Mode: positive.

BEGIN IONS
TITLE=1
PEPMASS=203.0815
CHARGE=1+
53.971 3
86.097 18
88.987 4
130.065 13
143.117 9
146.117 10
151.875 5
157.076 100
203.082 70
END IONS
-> Ion C11H11N2O2+, likely [M+H]+ of C11H10N2O2; structure open. Confidence 0.88. Elutes at 111 s.
Peak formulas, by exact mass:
  203.082 = precursor
  157.076 = C10H9N2+ (loss of CH2O2)
  130.065 = C9H8N+ (loss of C2H3NO2)

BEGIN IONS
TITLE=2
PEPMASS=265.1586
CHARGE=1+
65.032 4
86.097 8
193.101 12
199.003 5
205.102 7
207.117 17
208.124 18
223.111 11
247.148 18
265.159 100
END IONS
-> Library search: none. No confident formula. Precursor loses H2O to 247.148, C3H6 to 223.111. Fragments with one fitting formula: 86.097 C5H12N+. Possible markers: 86.097 (leucine or isoleucine immonium). Elutes at 140 s.

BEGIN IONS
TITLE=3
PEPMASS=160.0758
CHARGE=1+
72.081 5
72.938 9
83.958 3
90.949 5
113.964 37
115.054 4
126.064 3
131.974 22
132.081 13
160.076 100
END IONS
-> Composition C10H10NO+; not identified further. A better scan would help confirm this. Elutes at 112 s.

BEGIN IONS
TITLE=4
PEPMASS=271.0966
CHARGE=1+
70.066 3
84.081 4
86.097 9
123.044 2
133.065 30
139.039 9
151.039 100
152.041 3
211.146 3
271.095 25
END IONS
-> Ion formula probably C16H15O4+. Another ion of the same compound would help confirm this. Confidence 0.85. Elutes at 146 s.
Peak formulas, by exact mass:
  271.095 = precursor
  151.039 = C8H7O3+
  139.039 = C7H7O3+
  133.065 = C9H9O+

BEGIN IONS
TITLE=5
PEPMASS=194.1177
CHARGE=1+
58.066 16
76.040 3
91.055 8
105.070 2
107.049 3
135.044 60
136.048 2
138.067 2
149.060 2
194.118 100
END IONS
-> [M]+ of C11H16NO2; best candidate, uncertain: (4-carboxyphenyl)methyl-trimethylazanium, C[N+](C)(C)Cc1ccc(C(=O)O)cc1. Confidence 0.55. Elutes at 125 s.
Peak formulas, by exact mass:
  194.118 = precursor
  135.044 = C8H7O2+ (loss of C3H9N)
  107.049 = C7H7O+ (loss of C4H9NO)
  91.055 = C7H7+
  76.040 = C2H6NO2+
  58.066 = C3H8N+
Ranked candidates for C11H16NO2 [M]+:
  0.55 (4-carboxyphenyl)methyl-trimethylazanium, C[N+](C)(C)Cc1ccc(C(=O)O)cc1
  0.06 (3-carboxyphenyl)methyl-trimethylazanium, C[N+](C)(C)Cc1cccc(C(=O)O)c1
  0.39 something else

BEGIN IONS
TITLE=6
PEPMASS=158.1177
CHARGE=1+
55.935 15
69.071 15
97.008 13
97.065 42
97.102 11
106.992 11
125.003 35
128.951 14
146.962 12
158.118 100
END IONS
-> Composition C8H16NO2+; not identified further. A better scan would help confirm this. Elutes at 119 s.

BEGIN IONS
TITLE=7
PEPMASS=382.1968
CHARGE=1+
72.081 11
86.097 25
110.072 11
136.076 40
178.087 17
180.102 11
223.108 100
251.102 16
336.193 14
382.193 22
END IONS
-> Tentatively Ser-Tyr-Ile, CCC(C)C(NC(=O)C(Cc1ccc(O)cc1)NC(=O)C(N)CO)C(=O)O or a related isomer (C18H27N3O6, [M+H]+). Confidence 0.51. Elutes at 144 s.
Peak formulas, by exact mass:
  336.193 = C17H26N3O4+ (loss of CH2O2)
  251.102 = C12H15N2O4+
  223.108 = C11H15N2O3+
  180.102 = C10H14NO2+
  178.087 = C10H12NO2+
  136.076 = C8H10NO+
  110.072 = C5H8N3+
  86.097 = C5H12N+
  72.081 = C4H10N+
Ranked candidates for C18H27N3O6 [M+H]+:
  0.07 Ser-Tyr-Leu, CC(C)CC(NC(=O)C(Cc1ccc(O)cc1)NC(=O)C(N)CO)C(=O)O
  0.07 Ser-Tyr-Ile, CCC(C)C(NC(=O)C(Cc1ccc(O)cc1)NC(=O)C(N)CO)C(=O)O
  0.03 Tyr-Ser-Leu, CC(C)CC(NC(=O)C(CO)NC(=O)C(N)Cc1ccc(O)cc1)C(=O)O
  0.83 something else

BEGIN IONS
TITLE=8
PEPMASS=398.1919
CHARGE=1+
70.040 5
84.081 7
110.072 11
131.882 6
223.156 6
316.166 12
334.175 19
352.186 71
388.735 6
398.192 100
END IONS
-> Ion formula probably C18H28N3O7+. Confidence 0.64. Elutes at 130 s.
Peak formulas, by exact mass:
  398.192 = precursor
  352.186 = C17H26N3O5+ (loss of CH2O2)
  316.166 = C17H22N3O3+ (loss of CH6O4)
  110.072 = C5H8N3+
  84.081 = C5H10N+

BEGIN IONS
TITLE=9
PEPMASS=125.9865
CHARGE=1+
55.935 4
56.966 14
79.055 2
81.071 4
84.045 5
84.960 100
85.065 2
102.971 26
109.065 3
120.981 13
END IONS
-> Probably not a sample metabolite as such: calcium adduct ion, CaC3H4NO2+. Confidence 0.65. Elutes at 127 s.

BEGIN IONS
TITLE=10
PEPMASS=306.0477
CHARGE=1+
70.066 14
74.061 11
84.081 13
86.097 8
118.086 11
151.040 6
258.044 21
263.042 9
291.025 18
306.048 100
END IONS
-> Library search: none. No confident formula. Precursor loses HNCO to 263.042, CH4S to 258.044. Fragments with one fitting formula: 118.086 C5H12NO2+, 84.081 C5H10N+. Possible markers: 84.081 (lysine or pipecolate immonium). Elutes at 136 s.

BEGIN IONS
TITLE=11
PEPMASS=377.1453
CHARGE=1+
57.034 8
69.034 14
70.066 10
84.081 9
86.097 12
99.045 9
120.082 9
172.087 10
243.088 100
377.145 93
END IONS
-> [M+H]+ of C17H20N4O6, probably Riboflavin, Cc1cc2nc3c(=O)[nH]c(=O)nc-3n(CC(O)C(O)C(O)CO)c2cc1C. Confidence 0.86. Elutes at 149 s.
Peak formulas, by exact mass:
  377.145 = precursor
  243.088 = C12H11N4O2+ from *n1c2nc(=O)[nH]c(=O)c-2nc2cc(C)c(C)cc21
  172.087 = C10H10N3+
  120.082 = C8H10N+
  99.045 = C5H7O2+
  86.097 = C5H12N+
  84.081 = C5H10N+
  70.066 = C4H8N+
  69.034 = C4H5O+
  57.034 = C3H5O+
Ranked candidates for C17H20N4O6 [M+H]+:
  0.86 Riboflavin, Cc1cc2nc3c(=O)[nH]c(=O)nc-3n(CC(O)C(O)C(O)CO)c2cc1C
  0.14 something else

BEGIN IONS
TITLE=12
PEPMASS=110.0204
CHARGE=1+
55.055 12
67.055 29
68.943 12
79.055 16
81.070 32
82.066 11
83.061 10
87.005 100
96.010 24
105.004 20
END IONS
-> Probably not a sample metabolite as such: magnesium adduct ion, MgC2H4N3O+. A better scan would help confirm this. Confidence 0.90. Elutes at 131 s.

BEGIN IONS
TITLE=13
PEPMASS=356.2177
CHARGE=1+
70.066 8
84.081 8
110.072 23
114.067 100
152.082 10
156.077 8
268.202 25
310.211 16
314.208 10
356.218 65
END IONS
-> [M+H]+ of C17H29N3O5, probably N(alpha)-acetyl-N(tele)-(1,4-dihydroxynonan-3-yl)-histidine, CCCCCC(O)C(CCO)n1cnc(CC(NC(C)=O)C(=O)O)c1. Confidence 0.75. Elutes at 140 s.
Peak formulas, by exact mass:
  356.218 = precursor
  314.208 = C15H28N3O4+ (loss of C2H2O)
  268.202 = C14H26N3O2+ (loss of C3H4O3)
  156.077 = C6H10N3O2+
  152.082 = C7H10N3O+
  114.067 = C4H8N3O+
  110.072 = C5H8N3+ histidine immonium
  84.081 = C5H10N+
  70.066 = C4H8N+
Ranked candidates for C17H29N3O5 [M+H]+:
  0.75 N(alpha)-acetyl-N(tele)-(1,4-dihydroxynonan-3-yl)-histidine, CCCCCC(O)C(CCO)n1cnc(CC(NC(C)=O)C(=O)O)c1
  0.25 something else

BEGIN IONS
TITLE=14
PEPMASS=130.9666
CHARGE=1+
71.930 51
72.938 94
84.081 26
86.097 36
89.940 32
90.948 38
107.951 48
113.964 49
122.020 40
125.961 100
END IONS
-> Likely inorganic or metal-containing ion. Confidence 0.80. Elutes at 149 s.

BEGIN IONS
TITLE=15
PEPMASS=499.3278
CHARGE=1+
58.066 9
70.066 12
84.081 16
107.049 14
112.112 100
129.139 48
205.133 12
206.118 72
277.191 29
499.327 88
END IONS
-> Tentatively O=C(CCc1ccccc1O)NCCCNCCCCNCCCNC(=O)CCc1ccccc1O or a related isomer (C28H42N4O4, [M+H]+). Confidence 0.51. Elutes at 147 s.
Peak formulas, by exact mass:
  499.327 = precursor
  277.191 = C16H25N2O2+
  206.118 = C12H16NO2+
  205.133 = C12H17N2O+
  129.139 = C7H17N2+
  112.112 = C7H14N+
  107.049 = C7H7O+
  84.081 = C5H10N+
  70.066 = C4H8N+
  58.066 = C3H8N+
Ranked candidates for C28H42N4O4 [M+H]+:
  0.17 O=C(CCc1ccccc1O)NCCCNCCCCNCCCNC(=O)CCc1ccccc1O
  0.07 NCCCNCCCCN(CCCNC(=O)CCc1ccc(O)cc1)C(=O)CCc1ccc(O)cc1 (in silico)
  0.04 O=C(CCc1ccc(O)cc1)NCCCNCCCCNCCCNC(=O)CCc1ccc(O)cc1
  0.72 something else

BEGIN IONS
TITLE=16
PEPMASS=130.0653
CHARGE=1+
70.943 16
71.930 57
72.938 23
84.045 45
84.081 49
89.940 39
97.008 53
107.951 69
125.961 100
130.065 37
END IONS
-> Ion formula probably C9H8N+. Some main peaks are unassigned, so the spectrum may be mixed. Elutes at 117 s.

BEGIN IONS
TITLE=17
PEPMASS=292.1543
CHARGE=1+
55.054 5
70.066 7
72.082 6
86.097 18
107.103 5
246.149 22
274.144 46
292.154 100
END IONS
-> Ion formula probably C16H22NO4+. Confidence 0.88. Elutes at 123 s.
Peak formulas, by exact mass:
  292.154 = precursor
  274.144 = C16H20NO3+ (loss of H2O)
  246.149 = C15H20NO2+ (loss of CH2O2)
  86.097 = C5H12N+
  72.082 = C4H10N+
  70.066 = C4H8N+
  55.054 = C4H7+

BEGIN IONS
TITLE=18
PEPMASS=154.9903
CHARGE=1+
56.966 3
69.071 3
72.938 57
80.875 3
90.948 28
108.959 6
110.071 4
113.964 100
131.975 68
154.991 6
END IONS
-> Likely inorganic or metal-containing ion. Confidence 0.80. Elutes at 117 s.

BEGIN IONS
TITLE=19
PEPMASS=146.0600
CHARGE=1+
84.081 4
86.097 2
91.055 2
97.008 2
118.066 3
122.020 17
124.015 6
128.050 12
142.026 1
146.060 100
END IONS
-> Composition C9H8NO+; not identified further. Elutes at 139 s.

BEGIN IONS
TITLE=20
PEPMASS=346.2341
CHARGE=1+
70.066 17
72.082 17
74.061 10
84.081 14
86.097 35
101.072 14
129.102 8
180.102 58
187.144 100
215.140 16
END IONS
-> Tentatively Thr-Leu-Ile, CCC(C)C(NC(=O)C(CC(C)C)NC(=O)C(N)C(C)O)C(=O)O or a related isomer (C16H31N3O5, [M+H]+). Confidence 0.52. Elutes at 151 s.
Peak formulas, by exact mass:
  215.140 = C10H19N2O3+
  187.144 = C9H19N2O2+
  180.102 = C10H14NO2+
  129.102 = C6H13N2O+
  101.072 = C4H9N2O+
  86.097 = C5H12N+
  84.081 = C5H10N+
  74.061 = C3H8NO+
  72.082 = C4H10N+
  70.066 = C4H8N+
Ranked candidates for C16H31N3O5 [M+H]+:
  0.18 Thr-Ile-Ile, CCC(C)C(NC(=O)C(NC(=O)C(N)C(C)O)C(C)CC)C(=O)O
  0.05 Thr-Leu-Ile, CCC(C)C(NC(=O)C(CC(C)C)NC(=O)C(N)C(C)O)C(=O)O
  0.04 Thr-Ile-Leu, CCC(C)C(NC(=O)C(N)C(C)O)C(=O)NC(CC(C)C)C(=O)O
  0.73 something else

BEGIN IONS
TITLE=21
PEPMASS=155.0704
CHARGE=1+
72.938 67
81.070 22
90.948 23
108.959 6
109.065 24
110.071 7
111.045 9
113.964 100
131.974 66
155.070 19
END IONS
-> Composition C8H11O3+; not identified further. Some main peaks are unassigned, so the spectrum may be mixed. Elutes at 125 s.

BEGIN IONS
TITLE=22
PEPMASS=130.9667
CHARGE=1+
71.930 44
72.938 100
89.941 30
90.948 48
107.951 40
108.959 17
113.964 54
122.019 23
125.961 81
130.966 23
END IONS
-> Likely inorganic or metal-containing ion. Confidence 0.80. Elutes at 114 s.

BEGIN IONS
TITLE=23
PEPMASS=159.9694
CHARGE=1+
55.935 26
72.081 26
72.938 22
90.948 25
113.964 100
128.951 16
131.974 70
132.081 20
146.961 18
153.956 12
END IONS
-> Likely inorganic or metal-containing ion. Confidence 0.80. Elutes at 113 s.

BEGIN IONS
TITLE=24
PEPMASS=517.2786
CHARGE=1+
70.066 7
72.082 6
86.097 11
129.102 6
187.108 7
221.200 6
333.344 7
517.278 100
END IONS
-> Ion C28H38N4NaO4+, likely [M+Na]+ of C28H38N4O4; structure open. Another ion of the same compound would help confirm this. Confidence 0.74. Elutes at 148 s.
Peak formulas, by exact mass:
  517.278 = precursor
  187.108 = C8H15N2O3+
  129.102 = C6H13N2O+
  86.097 = C5H12N+
  72.082 = C4H10N+
  70.066 = C4H8N+

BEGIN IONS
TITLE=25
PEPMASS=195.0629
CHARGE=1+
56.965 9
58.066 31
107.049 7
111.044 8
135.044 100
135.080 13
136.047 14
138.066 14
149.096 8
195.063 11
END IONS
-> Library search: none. No confident formula. Fragments with one fitting formula: 138.066 C6H8N3O+, 111.044 C6H7O2+. Elutes at 135 s.

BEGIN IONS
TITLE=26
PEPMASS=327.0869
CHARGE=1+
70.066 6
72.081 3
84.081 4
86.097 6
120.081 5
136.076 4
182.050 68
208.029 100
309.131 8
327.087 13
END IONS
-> [M+H]+ of C11H14N6O4S; best candidate, uncertain: CSc1nc(NC(=O)NC(C(=O)O)C(C)O)c2[nH]cnc2n1. Confidence 0.56. Elutes at 145 s.
Peak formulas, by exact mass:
  327.087 = precursor
  208.029 = C7H6N5OS+
  182.050 = C6H8N5S+
  136.076 = C8H10NO+
  120.081 = C8H10N+
  86.097 = C5H12N+
  70.066 = C4H8N+
Ranked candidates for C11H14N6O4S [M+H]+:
  0.56 CSc1nc(NC(=O)NC(C(=O)O)C(C)O)c2[nH]cnc2n1
  0.44 something else

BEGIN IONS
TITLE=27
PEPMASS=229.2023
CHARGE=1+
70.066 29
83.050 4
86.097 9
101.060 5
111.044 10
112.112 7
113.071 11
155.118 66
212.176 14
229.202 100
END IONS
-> Ion C11H25N4O+, likely [M+H]+ of C11H24N4O; structure open. A better scan would help confirm this. Confidence 0.86. Elutes at 150 s.
Peak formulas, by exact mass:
  229.202 = precursor
  212.176 = C11H22N3O+ (loss of NH3)
  155.118 = C8H15N2O+ (loss of C3H10N2)
  113.071 = C5H9N2O+
  112.112 = C7H14N+
  86.097 = C5H12N+
  83.050 = C5H7O+
  70.066 = C4H8N+
Ranked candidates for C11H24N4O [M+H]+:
  0.14 NCCCNCCCCN1CCCNC1=O (in silico)
  0.03 N-(3-aminopropyl)-N'-(3-isocyanatopropyl)butane-1,4-diamine, NCCCNCCCCNCCCN=C=O
  0.83 something else

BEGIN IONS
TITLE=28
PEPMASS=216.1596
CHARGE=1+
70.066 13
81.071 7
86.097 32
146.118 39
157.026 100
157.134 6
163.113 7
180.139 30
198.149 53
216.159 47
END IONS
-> Ion formula probably C11H22NO3+. Confidence 0.60. Elutes at 123 s.
Peak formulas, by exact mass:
  216.159 = precursor
  198.149 = C11H20NO2+ (loss of H2O)
  180.139 = C11H18NO+ (loss of 2 H2O)
  163.113 = C11H15O+ (loss of 2 H2O + NH3)
  146.118 = C7H16NO2+ (loss of C4H6O)
  86.097 = C5H12N+
  81.071 = C6H9+
  70.066 = C4H8N+

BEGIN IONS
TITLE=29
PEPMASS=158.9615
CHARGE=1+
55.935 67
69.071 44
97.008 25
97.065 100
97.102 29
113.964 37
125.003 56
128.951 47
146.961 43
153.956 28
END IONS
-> Probably not a sample metabolite as such: iron adduct ion, FeC3H5NO3+. A better scan would help confirm this. Confidence 0.94. Elutes at 119 s.

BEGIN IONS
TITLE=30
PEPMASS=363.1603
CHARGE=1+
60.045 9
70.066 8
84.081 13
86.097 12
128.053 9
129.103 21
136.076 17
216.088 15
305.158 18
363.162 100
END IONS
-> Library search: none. No confident formula. Fragments with one fitting formula: 136.076 C8H10NO+, 129.103 C6H13N2O+. Possible markers: 136.076 (tyrosine immonium). Elutes at 136 s.

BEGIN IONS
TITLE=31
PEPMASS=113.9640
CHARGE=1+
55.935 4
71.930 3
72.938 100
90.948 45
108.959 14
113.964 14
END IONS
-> Probably not a sample metabolite as such: iron adduct ion, FeC2H4NO+. Confidence 0.97. Elutes at 125 s.

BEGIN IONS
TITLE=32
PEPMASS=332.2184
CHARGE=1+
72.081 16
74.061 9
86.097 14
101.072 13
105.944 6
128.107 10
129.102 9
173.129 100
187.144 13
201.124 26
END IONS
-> Ion C15H30N3O5+, likely [M+H]+ of C15H29N3O5; structure open. Class: Carboxylic acids and derivatives. Confidence 0.99. Elutes at 121 s.
Peak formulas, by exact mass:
  201.124 = C9H17N2O3+
  187.144 = C9H19N2O2+
  173.129 = C8H17N2O2+
  129.102 = C6H13N2O+
  128.107 = C7H14NO+
  101.072 = C4H9N2O+
  86.097 = C5H12N+
  74.061 = C3H8NO+
  72.081 = C4H10N+
Ranked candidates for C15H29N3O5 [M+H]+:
  0.21 Thr-Val-Leu, CC(C)CC(NC(=O)C(NC(=O)C(N)C(C)O)C(C)C)C(=O)O
  0.09 Thr-Val-Ile, CCC(C)C(NC(=O)C(NC(=O)C(N)C(C)O)C(C)C)C(=O)O
  0.70 something else

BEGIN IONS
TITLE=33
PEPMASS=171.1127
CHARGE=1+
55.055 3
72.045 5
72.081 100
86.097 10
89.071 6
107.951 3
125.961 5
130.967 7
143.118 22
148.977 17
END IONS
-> Ion C8H15N2O2+, likely [M+H]+ of C8H14N2O2; structure open. Confidence 0.71. Elutes at 126 s.
Peak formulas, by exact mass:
  143.118 = C7H15N2O+ (loss of CO)
  89.071 = C3H9N2O+ (loss of C5H6O)
  86.097 = C5H12N+ (loss of C3H3NO2)
  72.081 = C4H10N+ (loss of C4H5NO2)
  72.045 = C3H6NO+ (loss of C5H9NO)
Ranked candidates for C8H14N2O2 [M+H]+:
  0.10 2-methyl-5-propan-2-yl-2,5-dihydropyrazine-3,6-diol, CC1N=C(O)C(C(C)C)N=C1O
  0.04 3-(2-methylpropyl)piperazine-2,5-dione, CC(C)CC1NC(=O)CNC1=O
  0.86 something else

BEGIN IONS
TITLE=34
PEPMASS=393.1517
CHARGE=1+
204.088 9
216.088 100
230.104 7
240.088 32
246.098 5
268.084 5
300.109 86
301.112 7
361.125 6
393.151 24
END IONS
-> [M+H]+ of C16H20N6O6; best candidate, uncertain: COC(=O)NC(C(=O)OC)C(O)Cc1c(C)nc2n(C)c3nc[nH]c3c(=O)n12. Class: Carboxylic acids and derivatives. Confidence 0.67. Elutes at 145 s.
Peak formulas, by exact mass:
  393.151 = precursor
  361.125 = C15H17N6O5+ (loss of CH4O)
  300.109 = C14H14N5O3+ (loss of C2H7NO3)
  268.084 = C13H10N5O2+
  230.104 = C11H12N5O+
  216.088 = C10H10N5O+
  204.088 = C9H10N5O+
Ranked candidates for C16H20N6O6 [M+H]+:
  0.67 COC(=O)NC(C(=O)OC)C(O)Cc1c(C)nc2n(C)c3nc[nH]c3c(=O)n12
  0.03 COC(=O)NC(CC(O)c1c(C)nc2n(C)c3nc[nH]c3c(=O)n12)C(=O)OC (in silico)
  0.30 something else

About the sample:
Sample origin: Rattus norvegicus
MS platform: Q Exactive
Extract: methanol-water methanol-water (1:1)
Strain: Sprague Dawley
Time: time point 2
Treatment: prebiotic diet (GOS and polydextrose)
Method: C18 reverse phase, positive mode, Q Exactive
Latitude and longitude as deposited: 42.06 N, 87.67 W
Material: feces
Project: ONR Primary - Stool and Plasma
Keywords: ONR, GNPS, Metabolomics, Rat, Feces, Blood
